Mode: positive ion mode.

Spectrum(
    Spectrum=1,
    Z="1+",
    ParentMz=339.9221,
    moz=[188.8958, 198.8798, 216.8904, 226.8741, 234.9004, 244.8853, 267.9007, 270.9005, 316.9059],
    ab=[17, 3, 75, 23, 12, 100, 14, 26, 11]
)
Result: Reads as inorganic or metal-containing ion. (p = 0.80). Retention time: 6.8 min.

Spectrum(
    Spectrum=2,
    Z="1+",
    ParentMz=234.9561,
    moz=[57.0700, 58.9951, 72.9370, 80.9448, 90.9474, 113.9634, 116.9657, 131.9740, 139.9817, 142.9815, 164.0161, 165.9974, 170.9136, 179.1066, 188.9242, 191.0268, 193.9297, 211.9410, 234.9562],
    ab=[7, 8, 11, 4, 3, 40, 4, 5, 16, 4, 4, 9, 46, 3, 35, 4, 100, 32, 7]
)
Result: Reads as inorganic or metal-containing ion. (p = 0.80). Retention time: 6.5 min.

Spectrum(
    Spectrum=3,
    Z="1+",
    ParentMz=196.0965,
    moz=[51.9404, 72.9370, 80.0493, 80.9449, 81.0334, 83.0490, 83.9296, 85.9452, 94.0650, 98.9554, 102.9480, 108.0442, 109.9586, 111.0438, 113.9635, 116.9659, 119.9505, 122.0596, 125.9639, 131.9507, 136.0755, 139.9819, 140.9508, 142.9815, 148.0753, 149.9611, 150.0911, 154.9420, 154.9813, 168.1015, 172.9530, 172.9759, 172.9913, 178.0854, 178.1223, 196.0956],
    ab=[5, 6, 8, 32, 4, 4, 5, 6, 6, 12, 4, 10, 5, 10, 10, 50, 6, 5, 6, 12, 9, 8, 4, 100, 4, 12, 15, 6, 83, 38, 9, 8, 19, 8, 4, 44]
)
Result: Best ion formula, uncertain: C10H14NO3+. Another ion of the same compound would help confirm this. Much of the strong signal is not assigned to this ion. Retention time: 6.9 min.

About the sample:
Species: Mus musculus
Mass spectrometer: Q Exactive
Study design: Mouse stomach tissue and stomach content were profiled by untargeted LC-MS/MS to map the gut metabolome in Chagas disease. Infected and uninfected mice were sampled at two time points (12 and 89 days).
Material: stomach tissue
Method: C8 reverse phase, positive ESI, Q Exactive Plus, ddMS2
Dataset: Mice GIMap Stomach Positive
